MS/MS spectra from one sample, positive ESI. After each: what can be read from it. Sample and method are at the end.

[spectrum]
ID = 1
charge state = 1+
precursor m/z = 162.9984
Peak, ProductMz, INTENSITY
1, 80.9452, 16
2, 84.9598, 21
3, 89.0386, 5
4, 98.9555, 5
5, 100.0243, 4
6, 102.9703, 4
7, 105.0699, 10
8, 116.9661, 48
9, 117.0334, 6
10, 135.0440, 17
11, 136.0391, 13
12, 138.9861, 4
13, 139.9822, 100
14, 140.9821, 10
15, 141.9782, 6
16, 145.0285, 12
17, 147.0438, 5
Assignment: Reads as inorganic or metal-containing ion. Eluted at 81 s.

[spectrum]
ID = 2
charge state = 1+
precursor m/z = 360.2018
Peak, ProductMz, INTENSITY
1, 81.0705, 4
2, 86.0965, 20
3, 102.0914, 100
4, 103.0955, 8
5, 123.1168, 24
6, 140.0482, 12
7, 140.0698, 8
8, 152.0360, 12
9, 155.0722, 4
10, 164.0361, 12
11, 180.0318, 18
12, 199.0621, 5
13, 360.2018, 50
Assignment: Likely formula C17H29NO7 ([M+H]+, ion C17H30NO7+). A better scan would help confirm this. Eluted at 81 s.
Chance of each structure for C17H29NO7 [M+H]+: CC1(C)CC(OC(=O)CC(CC(=O)O)C(=O)O)CC(C)(C)N1CCO (in silico) 11%; other 89%

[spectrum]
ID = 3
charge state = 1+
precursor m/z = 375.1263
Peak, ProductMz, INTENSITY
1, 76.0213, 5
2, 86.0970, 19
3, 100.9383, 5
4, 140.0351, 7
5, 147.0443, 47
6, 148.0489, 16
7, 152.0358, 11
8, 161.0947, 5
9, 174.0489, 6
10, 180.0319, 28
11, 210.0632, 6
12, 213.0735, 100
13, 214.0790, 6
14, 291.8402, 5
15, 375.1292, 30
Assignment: Losses from the precursor: C6H10O5 to 213.0735. Small ions: 140.0351 C6H6NO3+, 86.0970 C5H12N+. Possible markers: 86.0970 (leucine or isoleucine immonium). Eluted at 81 s.

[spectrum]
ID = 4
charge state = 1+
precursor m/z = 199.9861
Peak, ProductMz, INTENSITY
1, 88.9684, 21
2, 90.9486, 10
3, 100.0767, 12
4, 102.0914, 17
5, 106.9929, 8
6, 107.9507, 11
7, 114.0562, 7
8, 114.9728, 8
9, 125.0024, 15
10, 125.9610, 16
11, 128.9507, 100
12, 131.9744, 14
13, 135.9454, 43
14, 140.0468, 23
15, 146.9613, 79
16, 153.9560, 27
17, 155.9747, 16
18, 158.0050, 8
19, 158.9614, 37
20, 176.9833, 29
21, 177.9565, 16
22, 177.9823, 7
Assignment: Reads as inorganic or metal-containing ion. Eluted at 82 s.

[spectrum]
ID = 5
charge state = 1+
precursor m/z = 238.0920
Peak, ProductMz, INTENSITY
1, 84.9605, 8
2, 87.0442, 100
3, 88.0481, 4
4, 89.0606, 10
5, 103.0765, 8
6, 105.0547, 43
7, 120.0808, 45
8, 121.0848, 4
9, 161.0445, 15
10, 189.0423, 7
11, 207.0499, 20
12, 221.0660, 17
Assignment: Losses from the precursor: NH3 to 221.0660, CH5N to 207.0499. Peaks explained: 105.0547 C4H9O3+, 87.0442 C4H7O2+. Likely formula C8H12O7 ([M+NH4]+, ion C8H16NO7+). Eluted at 83 s.

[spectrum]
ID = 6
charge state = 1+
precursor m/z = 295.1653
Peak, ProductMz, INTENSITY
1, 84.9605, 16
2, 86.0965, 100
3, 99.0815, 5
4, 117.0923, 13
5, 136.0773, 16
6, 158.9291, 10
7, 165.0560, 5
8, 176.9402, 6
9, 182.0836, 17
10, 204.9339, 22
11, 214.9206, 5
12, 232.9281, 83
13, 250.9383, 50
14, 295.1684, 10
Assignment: Composition C15H23N2O4+; not identified further. A better scan would help confirm this. Some main peaks are unassigned, so the spectrum may be mixed. Eluted at 83 s.

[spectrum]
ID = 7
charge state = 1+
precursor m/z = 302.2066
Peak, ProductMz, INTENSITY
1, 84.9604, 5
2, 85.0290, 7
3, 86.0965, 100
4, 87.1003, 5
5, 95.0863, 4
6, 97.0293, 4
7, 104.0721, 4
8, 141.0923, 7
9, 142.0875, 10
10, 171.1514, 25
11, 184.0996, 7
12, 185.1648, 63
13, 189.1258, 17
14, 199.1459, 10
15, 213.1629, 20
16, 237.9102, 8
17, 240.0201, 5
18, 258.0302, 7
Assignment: Likely formula C14H27N3O4 ([M+H]+, ion C14H28N3O4+). A better scan would help confirm this. Eluted at 85 s.

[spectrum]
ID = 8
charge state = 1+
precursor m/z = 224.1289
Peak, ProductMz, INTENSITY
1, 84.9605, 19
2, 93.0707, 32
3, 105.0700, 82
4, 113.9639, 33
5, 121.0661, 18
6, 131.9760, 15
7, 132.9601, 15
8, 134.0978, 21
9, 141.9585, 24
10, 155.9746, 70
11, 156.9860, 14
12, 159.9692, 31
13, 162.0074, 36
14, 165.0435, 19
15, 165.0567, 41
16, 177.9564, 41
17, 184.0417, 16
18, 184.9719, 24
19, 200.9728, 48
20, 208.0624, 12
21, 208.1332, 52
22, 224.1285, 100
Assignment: Assigned ions: 105.0700 C8H9+, 93.0707 C7H9+. Ion formula probably C12H18NO3+. Some main peaks are unassigned, so the spectrum may be mixed. Eluted at 86 s.

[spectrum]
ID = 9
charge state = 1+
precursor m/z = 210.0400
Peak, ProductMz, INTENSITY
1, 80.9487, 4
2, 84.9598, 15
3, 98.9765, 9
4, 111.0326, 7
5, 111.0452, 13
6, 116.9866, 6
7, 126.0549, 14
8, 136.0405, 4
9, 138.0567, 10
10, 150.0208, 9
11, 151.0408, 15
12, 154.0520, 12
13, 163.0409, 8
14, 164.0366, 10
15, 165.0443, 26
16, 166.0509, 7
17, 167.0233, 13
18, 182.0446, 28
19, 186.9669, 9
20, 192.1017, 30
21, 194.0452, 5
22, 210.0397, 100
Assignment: Losses from the precursor: CO to 182.0446, CO2 to 166.0509, C2H2O3 to 136.0405. Composition C9H8NO5+; not identified further. A better scan would help confirm this. Eluted at 86 s.

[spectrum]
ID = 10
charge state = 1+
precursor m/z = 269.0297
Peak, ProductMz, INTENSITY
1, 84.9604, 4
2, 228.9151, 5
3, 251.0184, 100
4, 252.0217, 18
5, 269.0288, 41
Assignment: Losses from the precursor: H2O to 251.0184. Ranked ion formulas (unconfirmed): C11H9O8+ (score 0.84, explains 33%). If right, neutral C11H8O8, [M+H]+. Eluted at 86 s.

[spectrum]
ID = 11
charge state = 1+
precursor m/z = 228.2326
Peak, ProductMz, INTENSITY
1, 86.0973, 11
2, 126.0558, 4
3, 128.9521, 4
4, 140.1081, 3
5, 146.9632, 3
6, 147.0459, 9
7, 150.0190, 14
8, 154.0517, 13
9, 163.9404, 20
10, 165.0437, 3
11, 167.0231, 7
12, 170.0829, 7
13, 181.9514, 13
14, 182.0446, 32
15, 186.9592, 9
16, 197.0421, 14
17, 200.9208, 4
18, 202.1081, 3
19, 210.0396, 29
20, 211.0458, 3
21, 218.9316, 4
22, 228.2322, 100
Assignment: Ion formula probably C14H30NO+. A better scan would help confirm this. Some main peaks are unassigned, so the spectrum may be mixed. Eluted at 87 s.

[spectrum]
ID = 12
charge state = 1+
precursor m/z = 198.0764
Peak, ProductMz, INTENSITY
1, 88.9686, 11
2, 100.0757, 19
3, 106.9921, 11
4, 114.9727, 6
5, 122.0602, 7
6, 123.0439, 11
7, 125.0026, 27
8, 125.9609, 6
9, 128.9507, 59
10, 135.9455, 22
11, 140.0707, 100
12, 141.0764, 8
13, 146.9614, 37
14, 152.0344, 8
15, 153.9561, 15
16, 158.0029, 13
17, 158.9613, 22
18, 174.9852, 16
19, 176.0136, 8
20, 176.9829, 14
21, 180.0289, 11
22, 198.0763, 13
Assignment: Losses from the precursor: C2H5NO2 to 123.0439. Ion formula probably C9H12NO4+. A better scan would help confirm this. Some main peaks are unassigned, so the spectrum may be mixed. Eluted at 89 s.

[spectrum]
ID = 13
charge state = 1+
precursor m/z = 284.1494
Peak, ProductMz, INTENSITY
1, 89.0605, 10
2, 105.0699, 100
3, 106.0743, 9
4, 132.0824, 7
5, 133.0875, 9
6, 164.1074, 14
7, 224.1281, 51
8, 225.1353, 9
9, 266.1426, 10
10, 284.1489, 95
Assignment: Losses from the precursor: C2H4O2 to 224.1281. Fragments: 224.1281 C12H18NO3+, 164.1074 C10H14NO+, 105.0699 C8H9+, 89.0605 C4H9O2+. Ion formula probably C14H22NO5+. Eluted at 90 s.

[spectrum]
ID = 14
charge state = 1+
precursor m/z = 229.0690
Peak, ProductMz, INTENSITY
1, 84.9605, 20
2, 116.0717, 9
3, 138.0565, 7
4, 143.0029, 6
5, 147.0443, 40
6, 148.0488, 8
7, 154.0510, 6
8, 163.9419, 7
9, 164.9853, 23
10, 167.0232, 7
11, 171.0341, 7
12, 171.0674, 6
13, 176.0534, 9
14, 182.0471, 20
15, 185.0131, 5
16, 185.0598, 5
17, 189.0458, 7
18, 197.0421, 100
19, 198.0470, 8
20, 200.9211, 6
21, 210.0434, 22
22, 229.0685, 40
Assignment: Losses from the precursor: CH4O to 197.0421. Ion formula probably C8H14NaO6+. The call may need more than this one scan. Eluted at 90 s.

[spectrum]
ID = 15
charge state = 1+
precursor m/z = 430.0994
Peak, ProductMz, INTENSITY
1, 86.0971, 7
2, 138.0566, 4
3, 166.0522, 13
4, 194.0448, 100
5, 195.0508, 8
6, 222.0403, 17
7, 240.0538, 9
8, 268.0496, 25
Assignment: Assigned ions: 222.0403 C10H8NO5+, 194.0448 C9H8NO4+, 86.0971 C5H12N+. Likely formula C17H19NO12 ([M+H]+, ion C17H20NO12+). Eluted at 90 s.

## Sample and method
Species: Zea mays with Bacillus subtilis
Mass spectrometer: Q-Exactive
Preparation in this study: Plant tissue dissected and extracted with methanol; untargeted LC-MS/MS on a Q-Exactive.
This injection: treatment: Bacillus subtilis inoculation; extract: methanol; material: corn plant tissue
Project: Corn-Bacillus Interaction V
Keywords: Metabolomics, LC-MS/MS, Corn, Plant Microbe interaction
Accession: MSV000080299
